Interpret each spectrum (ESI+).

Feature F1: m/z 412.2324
(83.0492 m/z, 65) C5H7O+, (89.0597 m/z, 862) C4H9O2+, (127.0752 m/z, 999) C7H11O2+, (133.0858 m/z, 586) C6H13O3+
(134.0599 m/z, 281) C8H8NO+, (167.0257 m/z, 161), (178.0861 m/z, 339) C10H12NO2+, (192.1017 m/z, 79) C11H14NO2+
(216.1019 m/z, 789) C13H14NO2+, (227.0832 m/z, 112), (234.1124 m/z, 69) C13H16NO3+, (262.1434 m/z, 453) C15H20NO3+
(366.1909 m/z, 929) C19H28NO6+, (412.2355 m/z, 179) C21H34NO7+ precursor
Result: Ion C21H34NO7+, likely [M+H]+ of C21H33NO7; structure open. Estimated probability 0.77. Retention 4.1 min.

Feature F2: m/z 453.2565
(127.0751 m/z, 312) C7H11O2+, (265.1880 m/z, 53), (283.1985 m/z, 15), (291.1669 m/z, 14)
(327.1883 m/z, 13), (345.2379 m/z, 8), (351.2251 m/z, 67), (367.2199 m/z, 368)
(395.2139 m/z, 14), (409.2667 m/z, 41), (453.2566 m/z, 999) C23H37N2O7+ precursor
Result: Tentative composition C23H37N2O7+. This ion alone may not settle the call. Estimated probability 0.52. Retention 4.1 min.

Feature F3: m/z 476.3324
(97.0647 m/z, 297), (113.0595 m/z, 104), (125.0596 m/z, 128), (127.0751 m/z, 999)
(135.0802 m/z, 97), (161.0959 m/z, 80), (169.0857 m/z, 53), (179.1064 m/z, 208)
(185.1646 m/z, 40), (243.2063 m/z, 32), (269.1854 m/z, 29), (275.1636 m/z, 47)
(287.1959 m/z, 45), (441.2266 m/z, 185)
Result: Small ions: 135.0802 C9H11O+, 127.0751 C7H11O2+, 125.0596 C7H9O2+, 113.0595 C6H9O2+, 97.0647 C6H9O+. Formula candidates: C23H46N3O7+, score 0.21. Retention 4.2 min.

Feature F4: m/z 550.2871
(113.0595 m/z, 944) C6H9O2+, (127.0751 m/z, 253) C7H11O2+, (135.0802 m/z, 999) C9H11O+, (143.0337 m/z, 216) C6H7O4+
(155.0701 m/z, 294) C8H11O3+, (173.0807 m/z, 311) C8H13O4+, (179.1064 m/z, 920) C11H15O2+, (181.0856 m/z, 208) C10H13O3+
(199.0962 m/z, 945) C10H15O4+, (223.1327 m/z, 971) C13H19O3+, (227.0912 m/z, 820) C11H15O5+, (243.1223 m/z, 194) C12H19O5+
(287.1482 m/z, 266) C14H23O6+, (315.1430 m/z, 550) C15H23O7+
Result: Tentative composition C25H44NO12+. A better scan would help confirm this. Estimated probability 0.64. Retention 4.2 min.

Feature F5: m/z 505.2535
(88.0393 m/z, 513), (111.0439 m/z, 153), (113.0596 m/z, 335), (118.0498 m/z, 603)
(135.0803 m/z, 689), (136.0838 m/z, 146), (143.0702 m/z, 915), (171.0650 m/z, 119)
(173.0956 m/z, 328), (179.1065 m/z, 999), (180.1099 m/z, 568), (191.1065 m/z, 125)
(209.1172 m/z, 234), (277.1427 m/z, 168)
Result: Small ions: 143.0702 C7H11O3+, 135.0803 C9H11O+, 118.0498 C4H8NO3+, 113.0596 C6H9O2+, 111.0439 C6H7O2+, 88.0393 C3H6NO2+. Formula candidates: C26H37N2O8+, score 0.46. Retention 4.2 min.

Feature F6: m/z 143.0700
(79.0180 m/z, 372) C5H3O+, (87.0441 m/z, 284) C4H7O2+, (88.0231 m/z, 155), (98.0600 m/z, 8)
(143.0702 m/z, 999) C7H11O3+ precursor
Result: Ion C7H11O3+, likely [M+H]+ of C7H10O3; structure open. Estimated probability 0.71. Retention 4.2 min.
Possible structures for C7H10O3 [M+H]+ (probability): Glycidyl methacrylate, C=C(C)C(=O)OCC1CO1: 25%; C#CCOC(=O)CC(C)O (in silico): 13%; none of these: 62%

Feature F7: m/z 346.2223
(89.0597 m/z, 511) C4H9O2+, (109.1011 m/z, 42) C8H13+, (113.0596 m/z, 888) C6H9O2+, (114.0630 m/z, 81)
(115.0643 m/z, 46), (123.1167 m/z, 231) C9H15+, (133.0858 m/z, 666) C6H13O3+, (151.1116 m/z, 466) C10H15O+
(179.1065 m/z, 495) C11H15O2+, (195.1378 m/z, 60) C12H19O2+, (197.1169 m/z, 108) C11H17O3+, (223.1329 m/z, 76)
(241.1432 m/z, 999) C13H21O4+, (329.1953 m/z, 322) C17H29O6+
Result: Ion C17H32NO6+, likely [M+NH4]+ of C17H28O6; structure open. Estimated probability 0.81. Retention 4.2 min.

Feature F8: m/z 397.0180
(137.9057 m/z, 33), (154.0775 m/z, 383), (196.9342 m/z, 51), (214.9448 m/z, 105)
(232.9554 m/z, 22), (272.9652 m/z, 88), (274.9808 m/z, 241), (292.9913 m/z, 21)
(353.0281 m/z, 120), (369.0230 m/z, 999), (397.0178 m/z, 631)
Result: Mass differences fit CO to 369.0230, CO2 to 353.0281. Formula candidates: C16H15BrFN2O4+, score 0.09. Retention 4.2 min.

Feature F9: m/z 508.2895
(89.0596 m/z, 39), (107.0490 m/z, 28), (113.0595 m/z, 146) C6H9O2+, (131.0701 m/z, 999) C6H11O3+
(133.0858 m/z, 36), (135.0802 m/z, 576) C9H11O+, (161.0961 m/z, 36), (179.1064 m/z, 280) C11H15O2+
(223.1327 m/z, 436) C13H19O3+, (265.1430 m/z, 237) C15H21O4+, (267.1586 m/z, 77) C15H23O4+, (309.1688 m/z, 67) C17H25O5+
Result: Ion C27H42NO8+, likely [M+NH4]+ of C27H38O8; structure open. Estimated probability 0.90. Retention 4.2 min.

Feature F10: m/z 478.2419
(85.0285 m/z, 45) C4H5O2+, (101.0597 m/z, 70) C5H9O2+, (107.0491 m/z, 48) C7H7O+, (113.0596 m/z, 458) C6H9O2+
(117.0545 m/z, 332) C5H9O3+, (129.0544 m/z, 70) C6H9O3+, (135.0803 m/z, 679) C9H11O+, (161.0957 m/z, 45) C11H13O+
(171.0650 m/z, 57) C8H11O4+, (179.1065 m/z, 999) C11H15O2+, (189.0756 m/z, 168) C8H13O5+, (194.1172 m/z, 79) C11H16NO2+
(323.1487 m/z, 43) C17H23O6+, (429.1519 m/z, 56)
Result: Tentative composition C25H36NO8+. This ion alone may not settle the call. Estimated probability 0.66. Retention 4.3 min.

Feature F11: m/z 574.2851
(87.0440 m/z, 26), (113.0595 m/z, 772) C6H9O2+, (133.0646 m/z, 221) C9H9O+, (135.0801 m/z, 26)
(177.0907 m/z, 999) C11H13O2+, (179.1063 m/z, 32), (205.0857 m/z, 27), (251.0910 m/z, 28)
(283.1533 m/z, 37), (295.1168 m/z, 43) C15H19O6+, (311.1480 m/z, 261) C16H23O6+, (339.1434 m/z, 26)
(357.1540 m/z, 28), (383.1696 m/z, 224) C19H27O8+
Result: Ion C27H44NO12+, likely [M+NH4]+ of C27H40O12; structure open. Likely class: Carboxylic acids and derivatives. Estimated probability 0.86. Retention 4.3 min.

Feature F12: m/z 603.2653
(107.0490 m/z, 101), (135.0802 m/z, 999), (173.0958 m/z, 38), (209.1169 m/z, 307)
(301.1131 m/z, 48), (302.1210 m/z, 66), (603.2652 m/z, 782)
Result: Small ions: 135.0802 C9H11O+, 107.0490 C7H7O+. Formula candidates: C28H43O14+, score 0.32. Retention 4.3 min.

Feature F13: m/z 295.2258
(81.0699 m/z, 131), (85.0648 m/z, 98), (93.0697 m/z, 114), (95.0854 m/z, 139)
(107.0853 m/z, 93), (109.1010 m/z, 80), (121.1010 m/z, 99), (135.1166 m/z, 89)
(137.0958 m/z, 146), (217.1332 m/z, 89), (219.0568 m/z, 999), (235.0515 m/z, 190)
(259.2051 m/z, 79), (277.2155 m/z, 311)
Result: Tentative composition C18H31O3+. Retention 4.3 min.

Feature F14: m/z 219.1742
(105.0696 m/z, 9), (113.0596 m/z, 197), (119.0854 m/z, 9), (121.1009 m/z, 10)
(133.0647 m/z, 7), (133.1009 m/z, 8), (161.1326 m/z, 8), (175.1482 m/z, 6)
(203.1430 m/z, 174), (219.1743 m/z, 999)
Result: Composition C15H23O+; not identified further. Retention 4.3 min.

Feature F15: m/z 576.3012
(89.0595 m/z, 109) C4H9O2+, (107.0853 m/z, 231) C8H11+, (113.0594 m/z, 794) C6H9O2+, (133.0856 m/z, 164) C6H13O3+
(135.0801 m/z, 423) C9H11O+, (151.0962 m/z, 136) C6H15O4+, (163.0750 m/z, 116) C10H11O2+, (179.1063 m/z, 347) C11H15O2+
(197.1168 m/z, 83) C11H17O3+, (225.1118 m/z, 976) C12H17O4+, (253.1064 m/z, 999) C13H17O5+, (285.1687 m/z, 183) C15H25O5+
(313.1635 m/z, 146) C16H25O6+, (341.1589 m/z, 342) C17H25O7+
Result: Ion C27H46NO12+, likely [M+NH4]+ of C27H42O12; structure open. Estimated probability 0.89. Retention 4.3 min.

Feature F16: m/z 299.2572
(81.0699 m/z, 506) C6H9+, (83.0856 m/z, 876) C6H11+, (95.0854 m/z, 552) C7H11+, (97.1011 m/z, 999) C7H13+
(109.1011 m/z, 387) C8H13+, (111.1167 m/z, 478) C8H15+, (119.0854 m/z, 256) C9H11+, (121.1011 m/z, 295) C9H13+
(123.1166 m/z, 248) C9H15+, (133.1010 m/z, 370) C10H13+, (147.1167 m/z, 316) C11H15+, (161.1324 m/z, 274) C12H17+
(245.2261 m/z, 591) C18H29+, (263.2365 m/z, 476) C18H31O+
Result: Ion C18H35O3+, likely [M+H]+ of C18H34O3; structure open. Estimated probability 0.80. Retention 4.3 min.
Possible structures for C18H34O3 [M+H]+ (probability): FA 18:1+1O, CCCCCCCCC1OC1CCCCCCCC(=O)O: 31%; 10-Oxooctadecanoic acid, CCCCCCCCC(=O)CCCCCCCCC(=O)O: 5%; 12-Oxooctadecanoic acid, CCCCCCC(=O)CCCCCCCCCCC(=O)O: 4%; none of these: 60%

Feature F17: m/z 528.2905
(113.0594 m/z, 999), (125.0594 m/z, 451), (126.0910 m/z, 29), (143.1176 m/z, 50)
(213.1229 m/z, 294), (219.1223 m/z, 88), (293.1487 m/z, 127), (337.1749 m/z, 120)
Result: Small ions: 143.1176 C7H15N2O+, 125.0594 C7H9O2+, 113.0594 C6H9O2+. Formula candidates: C25H42N3O9+, score 0.23. Retention 4.4 min.

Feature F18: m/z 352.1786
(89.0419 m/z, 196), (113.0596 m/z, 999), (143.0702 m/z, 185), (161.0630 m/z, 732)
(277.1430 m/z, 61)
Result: Formula candidates: C15H30NO6S+, score 0.59. The first would be C15H29NO6S as [M+H]+. Under C15H30NO6S+: main product ions: 161.0630 C7H13O2S+, 143.0702 C7H11O3+, 113.0596 C6H9O2+, 89.0419 C4H9S+. Retention 4.4 min.

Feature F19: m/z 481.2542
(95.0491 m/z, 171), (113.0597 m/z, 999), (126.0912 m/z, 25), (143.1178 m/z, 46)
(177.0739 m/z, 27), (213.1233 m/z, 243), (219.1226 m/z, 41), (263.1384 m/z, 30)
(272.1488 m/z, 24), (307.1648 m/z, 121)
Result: Small ions: 113.0597 C6H9O2+, 95.0491 C6H7O+. Formula candidates: C24H37N2O8+, score 0.37. Retention 4.4 min.

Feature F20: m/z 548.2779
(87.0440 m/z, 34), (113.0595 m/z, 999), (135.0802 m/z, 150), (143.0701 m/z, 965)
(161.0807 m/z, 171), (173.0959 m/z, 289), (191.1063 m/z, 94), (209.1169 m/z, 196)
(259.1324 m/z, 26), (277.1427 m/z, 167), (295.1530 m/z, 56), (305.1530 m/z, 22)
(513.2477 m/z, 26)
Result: Small ions: 161.0807 C7H13O4+, 143.0701 C7H11O3+, 135.0802 C9H11O+, 113.0595 C6H9O2+. Formula candidates: C28H42N3O6S+, score 0.27. Retention 4.5 min.

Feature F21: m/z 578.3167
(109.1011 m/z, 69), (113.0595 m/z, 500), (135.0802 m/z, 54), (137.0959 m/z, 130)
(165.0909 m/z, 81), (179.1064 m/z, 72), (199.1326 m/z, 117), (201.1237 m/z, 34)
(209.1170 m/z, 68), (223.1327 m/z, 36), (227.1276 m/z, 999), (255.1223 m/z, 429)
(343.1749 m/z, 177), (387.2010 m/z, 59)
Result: Formula candidates: C27H48NO12+, score 0.82. The first would be C27H44O12 as [M+NH4]+. Under C27H48NO12+: fragments: 387.2010 C19H31O8+, 343.1749 C17H27O7+, 255.1223 C13H19O5+, 227.1276 C12H19O4+, 209.1170 C12H17O3+, 199.1326 C11H19O3+, 179.1064 C11H15O2+, 165.0909 C10H13O2+, 137.0959 C9H13O+, 135.0802 C9H11O+, 113.0595 C6H9O2+, 109.1011 C8H13+. Retention 4.5 min.

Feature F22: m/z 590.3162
(89.0595 m/z, 37), (113.0594 m/z, 252) C6H9O2+, (121.1008 m/z, 106) C9H13+, (127.0750 m/z, 37)
(133.0856 m/z, 60) C6H13O3+, (149.0958 m/z, 176) C10H13O+, (177.0906 m/z, 98) C11H13O2+, (193.1218 m/z, 48) C12H17O2+
(221.1168 m/z, 46) C13H17O3+, (239.1272 m/z, 565) C13H19O4+, (267.1218 m/z, 999) C14H19O5+, (299.1841 m/z, 50) C16H27O5+
(327.1793 m/z, 49) C17H27O6+, (355.1743 m/z, 152) C18H27O7+
Result: Ion C28H48NO12+, likely [M+NH4]+ of C28H44O12; structure open. Estimated probability 0.82. Retention 4.5 min.

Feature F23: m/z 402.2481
(109.0646 m/z, 24), (113.0594 m/z, 999) C6H9O2+, (121.1009 m/z, 137) C9H13+, (135.0801 m/z, 20)
(139.1114 m/z, 56) C9H15O+, (167.1064 m/z, 50) C10H15O2+, (173.0957 m/z, 28), (179.1062 m/z, 24)
(211.0961 m/z, 52) C11H15O4+, (235.0960 m/z, 128)
Result: Tentative composition C20H36NO7+. Estimated probability 0.51. Retention 4.5 min.

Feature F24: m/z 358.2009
(95.0491 m/z, 775) C6H7O+, (96.0523 m/z, 322), (99.0439 m/z, 95) C5H7O2+, (113.0595 m/z, 269) C6H9O2+
(130.0860 m/z, 100) C6H12NO2+, (133.0647 m/z, 187) C9H9O+, (134.0678 m/z, 120), (135.0802 m/z, 537) C9H11O+
(143.1178 m/z, 148), (191.1064 m/z, 999) C12H15O2+, (253.1431 m/z, 101) C14H21O4+, (264.1416 m/z, 94)
(283.1090 m/z, 580), (358.2018 m/z, 631) C21H28NO4+ precursor
Result: Tentative composition C21H28NO4+. Estimated probability 0.88. Retention 4.6 min.

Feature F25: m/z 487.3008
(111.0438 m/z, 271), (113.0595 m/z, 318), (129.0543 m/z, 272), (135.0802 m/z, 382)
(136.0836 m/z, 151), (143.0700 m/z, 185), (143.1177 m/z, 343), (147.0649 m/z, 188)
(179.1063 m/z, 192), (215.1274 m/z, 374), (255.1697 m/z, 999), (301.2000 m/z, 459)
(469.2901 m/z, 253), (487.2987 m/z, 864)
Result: Mass differences fit H2O to 469.2901. Formula candidates: C24H43N2O8+, score 0.83. The first would be C24H42N2O8 as [M+H]+. Under C24H43N2O8+: fragment formulas: 469.2901 C24H41N2O7+, 301.2000 C16H29O5+, 255.1697 C13H23N2O3+, 215.1274 C11H19O4+, 179.1063 C11H15O2+, 147.0649 C6H11O4+, 143.1177 C7H15N2O+, 143.0700 C7H11O3+, 135.0802 C9H11O+, 129.0543 C6H9O3+, 113.0595 C6H9O2+, 111.0438 C6H7O2+. Retention 4.6 min.

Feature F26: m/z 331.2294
(81.0699 m/z, 129) C6H9+, (83.0855 m/z, 44) C6H11+, (87.0262 m/z, 132) C4H7S+, (93.0697 m/z, 41) C7H9+
(95.0854 m/z, 121) C7H11+, (109.1011 m/z, 77) C8H13+, (113.0595 m/z, 56) C6H9O2+, (129.0730 m/z, 42) C7H13S+
(211.1148 m/z, 64), (278.2188 m/z, 37), (295.2082 m/z, 129) C18H31OS+, (296.2293 m/z, 71)
(313.2185 m/z, 999) C18H33O2S+, (331.2294 m/z, 124) C18H35O3S+ precursor
Result: Ion C18H35O3S+, likely [M+H]+ of C18H34O3S; structure open. Estimated probability 0.81. Retention 4.6 min.
Possible structures for C18H34O3S [M+H]+ (probability): O=C(O)CCCCCCCC1CCC(CCCCCCO)S1 (in silico): 7%; 8-[3-[(2R)-2-hydroxyoctyl]thiiran-2-yl]octanoic acid, CCCCCCC(O)CC1SC1CCCCCCCC(=O)O: 4%; none of these: 89%

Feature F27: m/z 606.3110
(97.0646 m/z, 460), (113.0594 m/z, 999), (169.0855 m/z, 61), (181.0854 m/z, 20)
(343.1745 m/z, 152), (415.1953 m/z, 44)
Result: Formula candidates: C28H48NO13+, score 0.85. The first would be C28H44O13 as [M+NH4]+. Under C28H48NO13+: peaks explained: 415.1953 C20H31O9+, 343.1745 C17H27O7+, 169.0855 C9H13O3+, 113.0594 C6H9O2+, 97.0646 C6H9O+. Retention 4.6 min.

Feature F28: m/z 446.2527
(113.0595 m/z, 999) C6H9O2+, (135.0802 m/z, 818) C9H11O+, (143.0701 m/z, 117) C7H11O3+, (157.0857 m/z, 155) C8H13O3+
(179.1064 m/z, 810) C11H15O2+, (185.1645 m/z, 273), (186.1680 m/z, 205), (193.1219 m/z, 99) C12H17O2+
(257.2218 m/z, 130), (258.2252 m/z, 198), (277.1067 m/z, 122) C15H17O5+, (295.1169 m/z, 134) C15H19O6+
(301.2113 m/z, 283), (302.2146 m/z, 536)
Result: Tentatively C=C(C)C(=O)OCCOCCOc1ccc(C(C)(C)c2ccc(OCCO)cc2)cc1 or a related isomer (C25H32O6, [M+NH4]+). Likely class: Benzene and substituted derivatives. A better scan would help confirm this. Estimated probability 0.52. Retention 4.6 min.
Possible structures for C25H32O6 [M+NH4]+ (probability): C=C(C)C(=O)OCCOCCOc1ccc(C(C)(C)c2ccc(OCCO)cc2)cc1: 39%; none of these: 61%

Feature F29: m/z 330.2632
(81.0699 m/z, 528) C6H9+, (93.0698 m/z, 377) C7H9+, (95.0854 m/z, 329) C7H11+, (107.0854 m/z, 228) C8H11+
(109.1010 m/z, 455) C8H13+, (113.0595 m/z, 521) C6H9O2+, (121.1010 m/z, 244) C9H13+, (135.1166 m/z, 242) C10H15+
(149.1322 m/z, 238) C11H17+, (155.1064 m/z, 225) C9H15O2+, (173.1172 m/z, 579) C9H17O3+, (180.0652 m/z, 999)
(277.2155 m/z, 756) C18H29O2+, (295.2260 m/z, 941) C18H31O3+
Result: Ion C18H36NO4+, likely [M+NH4]+ of C18H32O4; structure open. Estimated probability 0.94. Retention 4.6 min.

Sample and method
Organism or sample type: Homo sapiens
Instrument: Q Exactive
Clinical group: no disease reported
Material: tooth powder
Method: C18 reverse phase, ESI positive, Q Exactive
Extract: methanol-water (1:1)
Title: phase2 1000 teeth
Keywords: Teeth, Stains
